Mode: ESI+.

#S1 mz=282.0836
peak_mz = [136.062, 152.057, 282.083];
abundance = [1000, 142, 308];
annotation = ["C5H6N5+", "C5H6N5O+", "C10H12N5O5+ (precursor)"]
ID: C10H12N5O5+; most likely C10H11N5O5 as [M+H]+. No structure assigned. (p = 0.88). Elutes at 24 s.
Candidates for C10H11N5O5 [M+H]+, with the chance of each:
- 9-riburonosyladenine, Nc1ncnc2c1ncn2C1OC(C(=O)O)C(O)C1O (39%)
- other (61%)

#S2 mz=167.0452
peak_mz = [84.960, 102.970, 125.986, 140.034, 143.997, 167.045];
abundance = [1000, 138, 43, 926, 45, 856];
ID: C7H7N2O3+; most likely C7H6N2O3 as [M+H]+. No structure assigned. Elutes at 48 s.

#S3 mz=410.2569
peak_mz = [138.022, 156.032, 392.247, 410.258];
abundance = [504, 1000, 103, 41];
annotation = ["C3H8NO3S+", "C3H10NO4S+", "C19H38NO5S+", "C19H40NO6S+ (precursor)"]
ID: C19H40NO6S+; most likely C19H39NO6S as [M+H]+. No structure assigned. (p = 0.81). Elutes at 280 s.

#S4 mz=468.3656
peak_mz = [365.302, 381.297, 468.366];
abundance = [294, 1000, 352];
annotation = ["C21H42NaO3+", "C21H42NaO4+", "C25H51NNaO5+ (precursor)"]
ID: Ion formula probably C25H51NNaO5+. A better scan would help confirm this. (p = 0.69). Elutes at 316 s.

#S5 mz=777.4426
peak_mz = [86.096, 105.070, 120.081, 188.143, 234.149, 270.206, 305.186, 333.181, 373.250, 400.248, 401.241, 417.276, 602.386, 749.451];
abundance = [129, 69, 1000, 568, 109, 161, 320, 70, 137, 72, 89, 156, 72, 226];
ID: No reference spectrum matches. No formula scored well. Low-mass fragments fit 120.081 C8H10N+, 105.070 C8H9+, 86.096 C5H12N+. Possible markers: 120.081 (phenylalanine immonium). Elutes at 332 s.

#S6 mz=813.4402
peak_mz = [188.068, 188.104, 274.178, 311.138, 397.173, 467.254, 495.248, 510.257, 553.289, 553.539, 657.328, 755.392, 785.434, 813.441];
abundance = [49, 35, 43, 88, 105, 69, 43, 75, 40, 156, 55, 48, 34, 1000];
annotation = ["C9H11NNaO2+", "C10H15NNaO+", "C15H25NNaO2+", "", "", "", "", "", "", "", "", "", "", "C44H62N4NaO9+ (precursor)"]
ID: C44H62N4NaO9+; most likely C44H62N4O9 as [M+Na]+. No structure assigned. Another ion of the same compound would help confirm this. (p = 0.90). Elutes at 354 s.

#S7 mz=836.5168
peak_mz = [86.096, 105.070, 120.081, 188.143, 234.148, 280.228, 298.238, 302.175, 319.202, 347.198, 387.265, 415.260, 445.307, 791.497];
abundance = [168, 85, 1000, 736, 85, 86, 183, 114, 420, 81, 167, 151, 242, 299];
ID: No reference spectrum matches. No formula scored well. Losses from the precursor: CH3NO to 791.497. Low-mass fragments fit 120.081 C8H10N+, 105.070 C8H9+, 86.096 C5H12N+. Possible markers: 120.081 (phenylalanine immonium), 86.096 (leucine or isoleucine immonium). Elutes at 381 s.

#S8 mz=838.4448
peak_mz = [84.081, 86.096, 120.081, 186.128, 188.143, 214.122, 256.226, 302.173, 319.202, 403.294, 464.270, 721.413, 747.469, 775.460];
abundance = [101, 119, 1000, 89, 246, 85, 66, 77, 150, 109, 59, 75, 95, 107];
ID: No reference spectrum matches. No formula scored well. Low-mass fragments fit 120.081 C8H10N+, 86.096 C5H12N+, 84.081 C5H10N+. Possible markers: 120.081 (phenylalanine immonium). Elutes at 423 s.

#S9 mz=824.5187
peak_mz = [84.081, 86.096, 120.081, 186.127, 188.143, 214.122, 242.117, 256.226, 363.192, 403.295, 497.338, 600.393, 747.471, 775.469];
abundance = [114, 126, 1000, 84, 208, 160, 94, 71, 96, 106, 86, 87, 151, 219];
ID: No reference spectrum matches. No formula scored well. Low-mass fragments fit 120.081 C8H10N+, 86.096 C5H12N+, 84.081 C5H10N+. Possible markers: 120.081 (phenylalanine immonium). Elutes at 424 s.

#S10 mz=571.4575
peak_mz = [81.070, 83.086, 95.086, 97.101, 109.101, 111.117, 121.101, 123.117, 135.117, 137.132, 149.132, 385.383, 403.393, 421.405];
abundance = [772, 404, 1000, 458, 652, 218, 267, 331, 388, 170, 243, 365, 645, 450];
annotation = ["C6H9+", "C6H11+", "C7H11+", "C7H13+", "C8H13+", "C8H15+", "C9H13+", "C9H15+", "C10H15+", "C10H17+", "C11H17+", "", "C28H51O+", "C28H53O2+"]
ID: Ion formula probably C33H63O7+. (p = 0.76). Elutes at 455 s.

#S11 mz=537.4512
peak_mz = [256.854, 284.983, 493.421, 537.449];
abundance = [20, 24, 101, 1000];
annotation = ["", "", "C29H58NaO4+", "C31H62NaO5+ (precursor)"]
ID: C31H62NaO5+; most likely C31H62O5 as [M+Na]+. No structure assigned. Another ion of the same compound would help confirm this. (p = 0.77). Elutes at 477 s.

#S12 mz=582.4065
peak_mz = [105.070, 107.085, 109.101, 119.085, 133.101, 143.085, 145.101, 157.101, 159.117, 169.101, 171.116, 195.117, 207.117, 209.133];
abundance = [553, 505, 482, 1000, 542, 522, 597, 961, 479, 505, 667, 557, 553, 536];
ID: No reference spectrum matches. No formula scored well. Low-mass fragments fit 171.116 C13H15+, 169.101 C13H13+, 159.117 C12H15+, 157.101 C12H13+, 145.101 C11H13+, 143.085 C11H11+, 133.101 C10H13+, 119.085 C9H11+, 109.101 C8H13+, 107.085 C8H11+, 105.070 C8H9+. Elutes at 478 s.

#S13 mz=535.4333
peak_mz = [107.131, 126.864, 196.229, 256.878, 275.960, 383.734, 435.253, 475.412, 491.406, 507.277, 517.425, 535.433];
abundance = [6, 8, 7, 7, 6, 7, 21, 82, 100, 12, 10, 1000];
annotation = ["", "", "", "", "", "", "", "C29H56NaO3+", "C29H56NaO4+", "", "C31H58NaO4+", "C31H60NaO5+ (precursor)"]
ID: Ion formula probably C31H60NaO5+. (p = 0.88). Elutes at 486 s.

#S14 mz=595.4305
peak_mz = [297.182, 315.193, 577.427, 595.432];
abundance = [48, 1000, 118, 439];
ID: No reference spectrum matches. Candidate ion formulas, none certain: C33H59N2O7+, score 0.11. Elutes at 573 s.

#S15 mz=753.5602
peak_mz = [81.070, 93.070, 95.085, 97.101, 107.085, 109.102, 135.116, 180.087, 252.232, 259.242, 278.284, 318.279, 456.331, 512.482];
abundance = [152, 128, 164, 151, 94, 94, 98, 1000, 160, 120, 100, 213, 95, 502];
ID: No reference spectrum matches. Candidate ion formulas, none certain: C42H77N2O9+, score 0.21. Low-mass fragments fit 135.116 C10H15+, 109.102 C8H13+, 107.085 C8H11+, 97.101 C7H13+, 95.085 C7H11+, 93.070 C7H9+, 81.070 C6H9+. Elutes at 575 s.

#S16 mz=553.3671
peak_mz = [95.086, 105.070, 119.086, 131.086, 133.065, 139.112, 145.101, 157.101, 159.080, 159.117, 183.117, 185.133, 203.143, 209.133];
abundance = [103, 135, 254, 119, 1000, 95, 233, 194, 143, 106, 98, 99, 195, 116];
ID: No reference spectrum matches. Candidate ion formulas, none certain: C38H49O3+, score 0.66. If C38H49O3+: fragments: 209.133 C16H17+, 203.143 C14H19O+, 185.133 C14H17+, 183.117 C14H15+, 159.117 C12H15+, 159.080 C11H11O+, 157.101 C12H13+, 145.101 C11H13+, 139.112 C9H15O+, 133.065 C9H9O+, 131.086 C10H11+, 119.086 C9H11+, 105.070 C8H9+, 95.086 C7H11+. Elutes at 583 s.

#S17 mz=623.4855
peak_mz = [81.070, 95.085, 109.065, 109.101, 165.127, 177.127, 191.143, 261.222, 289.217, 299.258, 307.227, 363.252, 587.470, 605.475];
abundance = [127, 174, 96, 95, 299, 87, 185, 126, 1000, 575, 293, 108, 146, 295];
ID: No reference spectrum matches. Candidate ion formulas, none certain: C37H67O7+, score 0.60; C35H68NaO7+, score 0.33. Top candidate: [M+H]+ of C37H66O7. If C37H67O7+: fragment formulas: 605.475 C37H65O6+, 587.470 C37H63O5+, 363.252 C22H35O4+, 307.227 C19H31O3+, 299.258 C18H35O3+, 289.217 C19H29O2+, 261.222 C18H29O+, 191.143 C13H19O+, 177.127 C12H17O+, 165.127 C11H17O+, 109.101 C8H13+, 109.065 C7H9O+, 95.085 C7H11+, 81.070 C6H9+. Losses from the precursor: H2O to 605.475. Elutes at 597 s.

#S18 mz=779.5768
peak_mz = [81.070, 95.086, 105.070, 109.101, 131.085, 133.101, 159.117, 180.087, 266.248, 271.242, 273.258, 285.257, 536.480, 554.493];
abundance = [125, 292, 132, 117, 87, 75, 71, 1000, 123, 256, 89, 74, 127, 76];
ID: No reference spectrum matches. No formula scored well. Low-mass fragments fit 159.117 C12H15+, 133.101 C10H13+, 131.085 C10H11+, 109.101 C8H13+, 105.070 C8H9+, 95.086 C7H11+, 81.070 C6H9+. Elutes at 598 s.

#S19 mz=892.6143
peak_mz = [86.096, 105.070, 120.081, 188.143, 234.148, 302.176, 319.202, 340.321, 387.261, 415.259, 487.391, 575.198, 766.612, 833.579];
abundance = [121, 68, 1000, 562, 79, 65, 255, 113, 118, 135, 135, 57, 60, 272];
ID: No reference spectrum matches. No formula scored well. Low-mass fragments fit 120.081 C8H10N+, 105.070 C8H9+, 86.096 C5H12N+. Possible markers: 120.081 (phenylalanine immonium). Elutes at 607 s.

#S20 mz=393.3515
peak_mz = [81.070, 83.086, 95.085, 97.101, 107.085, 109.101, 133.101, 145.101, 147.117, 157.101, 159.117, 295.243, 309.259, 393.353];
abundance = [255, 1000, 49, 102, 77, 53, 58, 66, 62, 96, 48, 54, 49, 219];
annotation = ["C6H9+", "C6H11+", "C7H11+", "C7H13+", "C8H11+", "C8H13+", "C10H13+", "C11H13+", "C11H15+", "C12H13+", "C12H15+", "C22H31+", "C23H33+", "C29H45+ (precursor)"]
ID: Ion formula probably C29H45+. (p = 0.83). Elutes at 620 s.
Candidates, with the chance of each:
- 7alpha-Hydroxystigmasterol, CCC(C=CC(C)C1CCC2C3C(O)C=C4CC(O)CCC4(C)C3CCC12C)C(C)C as [M+H-2H2O]+ (8%)
- CCC(C=CC(C)C1CCC2C3C=CC4=CC=CCC4(C)C3CCC12C)C(C)C as [M+H]+ (5%)
- CCC(C=CC(C)C1CCC2C3CC=C4CC(O)CC(O)C4(C)C3CCC12C)C(C)C as [M+H-2H2O]+ (5%)
- other (82%)

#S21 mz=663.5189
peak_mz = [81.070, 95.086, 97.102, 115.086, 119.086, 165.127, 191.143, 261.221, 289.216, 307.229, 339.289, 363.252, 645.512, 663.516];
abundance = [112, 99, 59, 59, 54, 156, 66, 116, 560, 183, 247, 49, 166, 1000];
annotation = ["C6H9+", "C7H11+", "C7H13+", "", "C9H11+", "C11H17O+", "C13H19O+", "C18H29O+", "C19H29O2+", "", "C21H39O3+", "C22H35O4+", "", "C40H71O7+ (precursor)"]
ID: Ion formula probably C40H71O7+. (p = 0.59). Elutes at 621 s.

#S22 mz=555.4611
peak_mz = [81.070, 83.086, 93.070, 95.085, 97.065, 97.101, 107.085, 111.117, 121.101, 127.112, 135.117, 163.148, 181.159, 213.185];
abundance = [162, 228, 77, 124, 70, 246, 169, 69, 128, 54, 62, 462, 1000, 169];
annotation = ["C6H9+", "C6H11+", "C7H9+", "C7H11+", "C6H9O+", "C7H13+", "C8H11+", "C8H15+", "C9H13+", "C8H15O+", "C10H15+", "C12H19+", "C12H21O+", "C13H25O2+"]
ID: Ion formula probably C33H63O6+. (p = 0.76). Elutes at 692 s.

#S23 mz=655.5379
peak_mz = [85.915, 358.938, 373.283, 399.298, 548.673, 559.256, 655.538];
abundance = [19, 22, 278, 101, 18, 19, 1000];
annotation = ["", "", "C21H38N2NaO2+", "C23H40N2NaO2+", "", "", "C39H72N2NaO4+ (precursor)"]
ID: Ion formula probably C39H72N2NaO4+. (p = 0.51). Elutes at 732 s.

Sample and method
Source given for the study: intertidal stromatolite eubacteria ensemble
MS platform: Q Exactive
Preparation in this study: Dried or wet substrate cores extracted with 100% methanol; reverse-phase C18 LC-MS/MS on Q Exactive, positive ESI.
Sample metadata: setting: Middle of pool; core depth: bottom; time: day 2; method: C18 reverse phase, positive ESI, Q Exactive; extract: methanol (100%); material: stromatolite substrate core
Dataset: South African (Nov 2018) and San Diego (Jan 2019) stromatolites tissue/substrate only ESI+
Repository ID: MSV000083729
